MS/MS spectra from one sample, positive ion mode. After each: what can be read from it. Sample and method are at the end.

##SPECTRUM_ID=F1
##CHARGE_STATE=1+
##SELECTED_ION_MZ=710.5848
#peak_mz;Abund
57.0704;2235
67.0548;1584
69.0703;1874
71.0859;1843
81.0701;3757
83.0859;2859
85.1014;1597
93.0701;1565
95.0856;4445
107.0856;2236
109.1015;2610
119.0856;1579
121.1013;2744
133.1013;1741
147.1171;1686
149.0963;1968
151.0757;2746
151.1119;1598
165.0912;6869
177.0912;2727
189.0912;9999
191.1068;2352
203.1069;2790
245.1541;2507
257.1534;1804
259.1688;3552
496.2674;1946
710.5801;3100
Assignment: Small ions: 147.1171 C11H15+, 133.1013 C10H13+, 119.0856 C9H11+, 109.1015 C8H13+, 107.0856 C8H11+, 95.0856 C7H11+, 93.0701 C7H9+, 85.1014 C6H13+, 83.0859 C6H11+, 81.0701 C6H9+, 71.0859 C5H11+, 69.0703 C5H9+, 67.0548 C5H7+, 57.0704 C4H9+. Candidate ion formulas, none certain: C42H81NO5P+ (score 0.22, explains 96%). Retention time: 6.1 min.

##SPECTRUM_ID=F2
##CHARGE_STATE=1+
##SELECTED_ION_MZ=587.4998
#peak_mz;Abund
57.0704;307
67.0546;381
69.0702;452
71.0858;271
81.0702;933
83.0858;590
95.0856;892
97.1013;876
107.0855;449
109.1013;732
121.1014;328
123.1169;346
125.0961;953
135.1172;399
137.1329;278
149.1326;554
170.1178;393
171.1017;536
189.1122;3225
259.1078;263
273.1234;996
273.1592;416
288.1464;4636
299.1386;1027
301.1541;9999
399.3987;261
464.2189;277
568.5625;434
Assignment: Tentative composition C38H67O4+. A better scan would help confirm this. Some main peaks are unassigned, so the spectrum may be mixed. Retention time: 6.1 min.

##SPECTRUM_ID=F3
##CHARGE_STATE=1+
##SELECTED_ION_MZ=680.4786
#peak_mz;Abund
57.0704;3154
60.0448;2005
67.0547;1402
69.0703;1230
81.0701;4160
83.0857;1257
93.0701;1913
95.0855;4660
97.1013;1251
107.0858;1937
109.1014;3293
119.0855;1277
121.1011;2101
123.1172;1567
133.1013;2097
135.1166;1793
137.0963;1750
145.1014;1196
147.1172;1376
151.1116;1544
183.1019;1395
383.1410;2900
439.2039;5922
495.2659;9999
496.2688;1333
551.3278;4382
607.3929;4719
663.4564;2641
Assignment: Tentative composition C42H67NO4P+. A better scan would help confirm this. Retention time: 6.1 min.
Peaks:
- 663.4564 = C42H64O4P+ loss of NH3
- 607.3929 = C38H56O4P+ loss of C4H11N
- 551.3278 = C34H48O4P+
- 495.2659 = C30H40O4P+
- 439.2039 = C26H32O4P+
- 383.1410 = C22H24O4P+
- 151.1116 = C10H15O+
- 147.1172 = C11H15+
- 145.1014 = C11H13+
- 137.0963 = C9H13O+
- 135.1166 = C10H15+
- 133.1013 = C10H13+
- 123.1172 = C9H15+
- 119.0855 = C9H11+
- 109.1014 = C8H13+
- 107.0858 = C8H11+
- 97.1013 = C7H13+
- 95.0855 = C7H11+
- 93.0701 = C7H9+
- 83.0857 = C6H11+
- 81.0701 = C6H9+
- 69.0703 = C5H9+
- 67.0547 = C5H7+
- 57.0704 = C4H9+

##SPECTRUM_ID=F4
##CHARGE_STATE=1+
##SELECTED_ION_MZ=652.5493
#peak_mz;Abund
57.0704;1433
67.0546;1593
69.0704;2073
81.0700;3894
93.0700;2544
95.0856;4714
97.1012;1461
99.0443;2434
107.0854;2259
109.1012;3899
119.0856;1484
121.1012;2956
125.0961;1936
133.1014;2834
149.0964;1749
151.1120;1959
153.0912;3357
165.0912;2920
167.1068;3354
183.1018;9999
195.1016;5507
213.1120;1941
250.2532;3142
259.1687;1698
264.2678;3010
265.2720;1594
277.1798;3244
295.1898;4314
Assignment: Tentative composition C37H75NNaO6+. This ion alone may not settle the call. Retention time: 6.1 min.
Peaks:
- 277.1798 = C17H25O3+
- 250.2532 = C17H32N+
- 213.1120 = C11H17O4+
- 195.1016 = C11H15O3+
- 183.1018 = C10H15O3+
- 167.1068 = C10H15O2+
- 165.0912 = C10H13O2+
- 153.0912 = C9H13O2+
- 151.1120 = C10H15O+
- 149.0964 = C10H13O+
- 133.1014 = C10H13+
- 125.0961 = C8H13O+
- 119.0856 = C9H11+
- 109.1012 = C8H13+
- 107.0854 = C8H11+
- 99.0443 = C5H7O2+
- 97.1012 = C7H13+
- 95.0856 = C7H11+
- 93.0700 = C7H9+
- 81.0700 = C6H9+
- 69.0704 = C5H9+
- 67.0546 = C5H7+
- 57.0704 = C4H9+

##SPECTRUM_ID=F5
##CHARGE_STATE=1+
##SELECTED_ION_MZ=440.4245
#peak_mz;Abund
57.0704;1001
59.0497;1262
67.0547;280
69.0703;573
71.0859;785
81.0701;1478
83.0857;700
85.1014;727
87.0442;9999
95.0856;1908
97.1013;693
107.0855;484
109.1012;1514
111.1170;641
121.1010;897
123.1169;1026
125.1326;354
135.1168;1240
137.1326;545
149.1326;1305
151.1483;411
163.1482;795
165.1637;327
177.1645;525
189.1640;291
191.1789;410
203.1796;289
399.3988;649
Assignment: Tentative composition C31H54N+. This ion alone may not settle the call. Some main peaks are unassigned, so the spectrum may be mixed. Retention time: 6.1 min.

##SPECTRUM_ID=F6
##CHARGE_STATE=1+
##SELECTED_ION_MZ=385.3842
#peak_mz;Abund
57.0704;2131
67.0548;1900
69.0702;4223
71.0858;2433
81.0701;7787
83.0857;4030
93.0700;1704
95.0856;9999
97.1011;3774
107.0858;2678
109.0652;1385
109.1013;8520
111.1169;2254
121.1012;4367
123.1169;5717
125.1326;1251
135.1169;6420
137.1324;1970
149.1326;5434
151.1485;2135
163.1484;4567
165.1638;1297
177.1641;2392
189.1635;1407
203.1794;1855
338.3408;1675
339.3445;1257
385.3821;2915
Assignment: Tentative composition C28H49+. Retention time: 6.1 min.
Chance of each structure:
- Campestanol, CC(C)C(C)CCC(C)C1CCC2C3CCC4CC(O)CCC4(C)C3CCC12C as [M+H-H2O]+ (0.20)
- CC(CCCC(C)(C)C)C1CCC2C3CCC4CC(O)CCC4(C)C3CCC12C as [M+H-H2O]+ (0.07)
- CC(C)CCCC(C)C1CCC2C3CCC4(C)C=CCCC4(C)C3CCC12C as [M+H]+ (0.03)
- none of these (0.70)
Peaks:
- 385.3821 = C28H49+ precursor
- 203.1794 = C15H23+
- 189.1635 = C14H21+
- 177.1641 = C13H21+
- 165.1638 = C12H21+
- 163.1484 = C12H19+
- 151.1485 = C11H19+
- 149.1326 = C11H17+
- 137.1324 = C10H17+
- 135.1169 = C10H15+
- 125.1326 = C9H17+
- 123.1169 = C9H15+
- 111.1169 = C8H15+
- 109.1013 = C8H13+
- 107.0858 = C8H11+
- 97.1011 = C7H13+
- 95.0856 = C7H11+
- 93.0700 = C7H9+
- 83.0857 = C6H11+
- 81.0701 = C6H9+
- 71.0858 = C5H11+
- 69.0702 = C5H9+
- 67.0548 = C5H7+
- 57.0704 = C4H9+

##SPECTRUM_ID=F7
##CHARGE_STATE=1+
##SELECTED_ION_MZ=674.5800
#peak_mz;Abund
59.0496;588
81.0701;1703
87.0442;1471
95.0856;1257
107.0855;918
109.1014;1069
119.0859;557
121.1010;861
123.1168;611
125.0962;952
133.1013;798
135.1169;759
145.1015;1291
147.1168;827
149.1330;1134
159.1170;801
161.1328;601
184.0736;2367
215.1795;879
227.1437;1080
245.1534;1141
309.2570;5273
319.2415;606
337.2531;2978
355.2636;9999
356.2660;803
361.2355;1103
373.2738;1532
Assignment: Small ions: 161.1328 C12H17+, 159.1170 C12H15+, 149.1330 C11H17+, 147.1168 C11H15+, 145.1015 C11H13+, 135.1169 C10H15+, 133.1013 C10H13+, 123.1168 C9H15+, 119.0859 C9H11+, 109.1014 C8H13+, 107.0855 C8H11+, 95.0856 C7H11+, 87.0442 C4H7O2+, 81.0701 C6H9+, 59.0496 C3H7O+. Retention time: 6.1 min.

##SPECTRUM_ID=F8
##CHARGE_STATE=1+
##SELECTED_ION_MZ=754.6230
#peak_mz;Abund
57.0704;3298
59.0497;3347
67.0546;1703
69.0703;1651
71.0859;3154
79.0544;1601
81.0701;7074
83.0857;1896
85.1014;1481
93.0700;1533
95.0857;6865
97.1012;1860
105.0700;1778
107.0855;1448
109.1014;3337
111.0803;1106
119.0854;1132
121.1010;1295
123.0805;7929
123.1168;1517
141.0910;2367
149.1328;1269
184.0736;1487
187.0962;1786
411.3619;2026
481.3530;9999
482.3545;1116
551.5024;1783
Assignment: Small ions: 149.1328 C11H17+, 123.1168 C9H15+, 119.0854 C9H11+, 109.1014 C8H13+, 107.0855 C8H11+, 105.0700 C8H9+, 97.1012 C7H13+, 95.0857 C7H11+, 93.0700 C7H9+, 85.1014 C6H13+, 83.0857 C6H11+, 81.0701 C6H9+, 79.0544 C6H7+, 71.0859 C5H11+, 69.0703 C5H9+, 67.0546 C5H7+, 59.0497 C3H7O+, 57.0704 C4H9+. Candidate ion formulas, none certain: C44H84NO8+ (score 0.20, explains 100%). Retention time: 6.1 min.

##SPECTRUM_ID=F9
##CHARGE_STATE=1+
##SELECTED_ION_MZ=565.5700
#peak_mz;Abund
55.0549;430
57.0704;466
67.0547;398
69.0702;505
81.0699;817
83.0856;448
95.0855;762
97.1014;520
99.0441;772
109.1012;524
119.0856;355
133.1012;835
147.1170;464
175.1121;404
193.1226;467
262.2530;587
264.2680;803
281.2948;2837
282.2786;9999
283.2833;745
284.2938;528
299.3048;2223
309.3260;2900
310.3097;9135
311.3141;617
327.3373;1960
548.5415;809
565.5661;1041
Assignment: [M+H]+ of C36H72N2O2; probably N-[2-(hexadecanoylamino)ethyl]octadecanamide, CCCCCCCCCCCCCCCCCC(=O)NCCNC(=O)CCCCCCCCCCCCCCC or a near isomer. Retention time: 6.2 min.
Chance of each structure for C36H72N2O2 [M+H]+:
- N-[2-(hexadecanoylamino)ethyl]octadecanamide, CCCCCCCCCCCCCCCCCC(=O)NCCNC(=O)CCCCCCCCCCCCCCC (0.71)
- none of these (0.29)
Peaks:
- 565.5661 = C36H73N2O2+ precursor
- 548.5415 = C36H70NO2+ loss of NH3
- 327.3373 = C20H43N2O+
- 310.3097 = C20H40NO+
- 309.3260 = C20H41N2+
- 299.3048 = C18H39N2O+
- 284.2938 = C18H38NO+
- 282.2786 = C18H36NO+
- 281.2948 = C18H37N2+
- 264.2680 = C18H34N+
- 262.2530 = C18H32N+
- 193.1226 = C12H17O2+
- 175.1121 = C12H15O+
- 147.1170 = C11H15+
- 133.1012 = C10H13+
- 109.1012 = C8H13+
- 99.0441 = C5H7O2+
- 97.1014 = C7H13+
- 95.0855 = C7H11+
- 83.0856 = C6H11+
- 81.0699 = C6H9+
- 69.0702 = C5H9+
- 57.0704 = C4H9+
- 55.0549 = C4H7+

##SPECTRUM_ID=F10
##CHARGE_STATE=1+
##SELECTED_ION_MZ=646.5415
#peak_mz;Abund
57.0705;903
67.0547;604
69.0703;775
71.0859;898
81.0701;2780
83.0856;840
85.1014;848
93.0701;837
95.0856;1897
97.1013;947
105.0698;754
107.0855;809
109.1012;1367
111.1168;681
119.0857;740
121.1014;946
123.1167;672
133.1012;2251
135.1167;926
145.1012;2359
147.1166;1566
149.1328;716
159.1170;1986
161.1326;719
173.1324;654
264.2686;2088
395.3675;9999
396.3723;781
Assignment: Tentative composition C40H72NO5+. Retention time: 6.2 min.
Peaks:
- 395.3675 = C29H47+
- 264.2686 = C18H34N+
- 173.1324 = C13H17+
- 161.1326 = C12H17+
- 159.1170 = C12H15+
- 149.1328 = C11H17+
- 147.1166 = C11H15+
- 145.1012 = C11H13+
- 135.1167 = C10H15+
- 133.1012 = C10H13+
- 123.1167 = C9H15+
- 119.0857 = C9H11+
- 111.1168 = C8H15+
- 109.1012 = C8H13+
- 107.0855 = C8H11+
- 105.0698 = C8H9+
- 97.1013 = C7H13+
- 95.0856 = C7H11+
- 93.0701 = C7H9+
- 85.1014 = C6H13+
- 83.0856 = C6H11+
- 81.0701 = C6H9+
- 71.0859 = C5H11+
- 69.0703 = C5H9+
- 67.0547 = C5H7+
- 57.0705 = C4H9+

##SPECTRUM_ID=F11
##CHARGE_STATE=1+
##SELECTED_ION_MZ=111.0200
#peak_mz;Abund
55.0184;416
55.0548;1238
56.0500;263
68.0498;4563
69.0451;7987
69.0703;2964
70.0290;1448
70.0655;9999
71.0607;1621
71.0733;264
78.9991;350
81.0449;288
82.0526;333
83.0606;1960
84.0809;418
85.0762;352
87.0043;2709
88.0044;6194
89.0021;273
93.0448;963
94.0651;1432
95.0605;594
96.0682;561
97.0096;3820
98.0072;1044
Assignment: No annotation. Retention time: 6.2 min.

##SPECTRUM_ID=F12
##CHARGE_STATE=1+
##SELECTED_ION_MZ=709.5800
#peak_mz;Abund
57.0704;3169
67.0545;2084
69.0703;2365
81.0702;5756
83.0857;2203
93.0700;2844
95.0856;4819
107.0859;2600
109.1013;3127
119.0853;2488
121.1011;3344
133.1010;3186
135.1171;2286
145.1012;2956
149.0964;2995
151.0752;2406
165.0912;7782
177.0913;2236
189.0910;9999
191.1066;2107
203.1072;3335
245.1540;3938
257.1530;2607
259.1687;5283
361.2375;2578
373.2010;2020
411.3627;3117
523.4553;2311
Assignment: Small ions: 149.0964 C10H13O+, 145.1012 C11H13+, 135.1171 C10H15+, 133.1010 C10H13+, 119.0853 C9H11+, 109.1013 C8H13+, 107.0859 C8H11+, 95.0856 C7H11+, 93.0700 C7H9+, 83.0857 C6H11+, 81.0702 C6H9+, 69.0703 C5H9+, 67.0545 C5H7+, 57.0704 C4H9+. Candidate ion formulas, none certain: C46H77O5+ (score 0.15, explains 100%). Retention time: 6.2 min.

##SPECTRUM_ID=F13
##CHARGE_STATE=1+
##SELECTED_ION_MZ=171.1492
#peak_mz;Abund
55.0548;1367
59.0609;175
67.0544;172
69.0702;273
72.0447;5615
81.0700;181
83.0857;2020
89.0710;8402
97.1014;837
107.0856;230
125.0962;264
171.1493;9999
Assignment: Likely formula C9H18N2O ([M+H]+, ion C9H19N2O+). Retention time: 6.2 min.
Chance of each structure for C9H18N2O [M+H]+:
- 3-Cyclohexyl-1,1-dimethylurea, CN(C)C(=O)NC1CCCCC1 (0.28)
- none of these (0.72)
Peaks:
- 171.1493 = C9H19N2O+ precursor
- 97.1014 = C7H13+ loss of C2H6N2O
- 89.0710 = C3H9N2O+ loss of C6H10
- 83.0857 = C6H11+ loss of C3H8N2O
- 72.0447 = C3H6NO+ loss of C6H13N
- 55.0548 = C4H7+

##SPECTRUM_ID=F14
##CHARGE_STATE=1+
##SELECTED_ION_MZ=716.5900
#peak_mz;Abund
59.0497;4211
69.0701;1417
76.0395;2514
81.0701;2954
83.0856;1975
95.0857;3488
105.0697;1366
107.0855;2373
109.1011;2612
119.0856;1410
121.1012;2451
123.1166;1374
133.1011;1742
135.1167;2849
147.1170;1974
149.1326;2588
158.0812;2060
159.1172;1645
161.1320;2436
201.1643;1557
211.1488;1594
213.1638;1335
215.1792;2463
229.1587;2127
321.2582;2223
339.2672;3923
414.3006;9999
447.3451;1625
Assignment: Small ions: 161.1320 C12H17+, 159.1172 C12H15+, 149.1326 C11H17+, 147.1170 C11H15+, 135.1167 C10H15+, 133.1011 C10H13+, 123.1166 C9H15+, 119.0856 C9H11+, 109.1011 C8H13+, 107.0855 C8H11+, 105.0697 C8H9+, 95.0857 C7H11+, 83.0856 C6H11+, 81.0701 C6H9+, 76.0395 C2H6NO2+, 69.0701 C5H9+, 59.0497 C3H7O+. Retention time: 6.2 min.

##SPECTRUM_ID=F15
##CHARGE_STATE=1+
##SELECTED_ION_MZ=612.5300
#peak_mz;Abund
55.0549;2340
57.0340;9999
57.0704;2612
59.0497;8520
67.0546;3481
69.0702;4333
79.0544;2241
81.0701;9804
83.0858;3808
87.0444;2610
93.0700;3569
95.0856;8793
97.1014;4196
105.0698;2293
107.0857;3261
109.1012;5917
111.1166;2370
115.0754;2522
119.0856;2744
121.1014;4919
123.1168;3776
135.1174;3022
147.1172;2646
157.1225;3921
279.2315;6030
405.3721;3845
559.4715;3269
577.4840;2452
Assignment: Small ions: 147.1172 C11H15+, 135.1174 C10H15+, 123.1168 C9H15+, 119.0856 C9H11+, 111.1166 C8H15+, 109.1012 C8H13+, 107.0857 C8H11+, 105.0698 C8H9+, 97.1014 C7H13+, 95.0856 C7H11+, 93.0700 C7H9+, 87.0444 C4H7O2+, 83.0858 C6H11+, 81.0701 C6H9+, 79.0544 C6H7+, 69.0702 C5H9+, 67.0546 C5H7+, 59.0497 C3H7O+, 57.0704 C4H9+, 57.0340 C3H5O+, 55.0549 C4H7+. Retention time: 6.2 min.

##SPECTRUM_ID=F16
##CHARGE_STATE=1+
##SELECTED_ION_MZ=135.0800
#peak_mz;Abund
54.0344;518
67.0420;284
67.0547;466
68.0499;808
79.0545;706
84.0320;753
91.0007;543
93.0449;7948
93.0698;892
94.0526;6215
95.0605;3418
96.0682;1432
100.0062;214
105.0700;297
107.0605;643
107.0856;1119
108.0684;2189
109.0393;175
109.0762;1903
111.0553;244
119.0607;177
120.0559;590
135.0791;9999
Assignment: Tentative composition C9H11O+. Possibly formed in the source. Retention time: 6.2 min.

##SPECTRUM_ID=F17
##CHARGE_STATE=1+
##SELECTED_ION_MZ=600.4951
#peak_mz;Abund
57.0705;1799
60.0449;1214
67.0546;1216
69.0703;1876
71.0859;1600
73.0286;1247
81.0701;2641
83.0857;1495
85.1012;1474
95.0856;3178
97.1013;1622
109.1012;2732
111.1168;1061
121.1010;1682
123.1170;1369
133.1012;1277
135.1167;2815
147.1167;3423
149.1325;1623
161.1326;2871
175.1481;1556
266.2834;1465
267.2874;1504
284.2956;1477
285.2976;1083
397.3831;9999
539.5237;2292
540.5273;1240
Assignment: Small ions: 161.1326 C12H17+, 149.1325 C11H17+, 147.1167 C11H15+, 135.1167 C10H15+, 133.1012 C10H13+, 123.1170 C9H15+, 111.1168 C8H15+, 109.1012 C8H13+, 97.1013 C7H13+, 95.0856 C7H11+, 85.1012 C6H13+, 83.0857 C6H11+, 81.0701 C6H9+, 73.0286 C3H5O2+, 71.0859 C5H11+, 69.0703 C5H9+, 67.0546 C5H7+, 60.0449 C2H6NO+, 57.0705 C4H9+. Candidate ion formulas, none certain: C38H66NO4+ (score 0.26, explains 91%). Retention time: 6.2 min.

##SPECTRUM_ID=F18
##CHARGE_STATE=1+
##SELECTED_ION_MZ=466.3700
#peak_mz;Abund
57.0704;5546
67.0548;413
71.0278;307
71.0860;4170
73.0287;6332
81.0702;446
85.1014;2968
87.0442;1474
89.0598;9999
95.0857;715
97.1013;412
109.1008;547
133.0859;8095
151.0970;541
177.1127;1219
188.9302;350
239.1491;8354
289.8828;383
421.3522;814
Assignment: Small ions: 109.1008 C8H13+, 95.0857 C7H11+, 89.0598 C4H9O2+, 87.0442 C4H7O2+, 85.1014 C6H13+, 73.0287 C3H5O2+, 71.0860 C5H11+, 57.0704 C4H9+. Retention time: 6.3 min.

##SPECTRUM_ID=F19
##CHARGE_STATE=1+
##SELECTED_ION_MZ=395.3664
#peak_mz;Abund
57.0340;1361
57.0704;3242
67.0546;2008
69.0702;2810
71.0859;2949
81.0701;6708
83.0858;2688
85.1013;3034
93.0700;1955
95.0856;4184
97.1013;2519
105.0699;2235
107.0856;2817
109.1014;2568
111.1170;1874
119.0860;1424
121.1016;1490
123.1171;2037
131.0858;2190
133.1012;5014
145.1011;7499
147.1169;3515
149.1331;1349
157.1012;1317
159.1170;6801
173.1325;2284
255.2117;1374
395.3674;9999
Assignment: Likely formula C29H50O2 ([M+H-2H2O]+, ion C29H47+). Likely class: Steroids and steroid derivatives. Retention time: 6.3 min.
Peaks:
- 395.3674 = C29H47+ precursor
- 255.2117 = C19H27+
- 173.1325 = C13H17+
- 159.1170 = C12H15+
- 157.1012 = C12H13+
- 149.1331 = C11H17+
- 147.1169 = C11H15+
- 145.1011 = C11H13+
- 133.1012 = C10H13+
- 131.0858 = C10H11+
- 123.1171 = C9H15+
- 119.0860 = C9H11+
- 111.1170 = C8H15+
- 109.1014 = C8H13+
- 107.0856 = C8H11+
- 105.0699 = C8H9+
- 97.1013 = C7H13+
- 95.0856 = C7H11+
- 93.0700 = C7H9+
- 85.1013 = C6H13+
- 83.0858 = C6H11+
- 81.0701 = C6H9+
- 71.0859 = C5H11+
- 69.0702 = C5H9+
- 67.0546 = C5H7+
- 57.0704 = C4H9+

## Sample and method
Mass spectrometer: Q Exactive
Sample: method: C18 positive ESI, Q Exactive; run type: blank
Dataset: Amerindians UrbanizationGradient
Tags: feces, urine, skin, urban
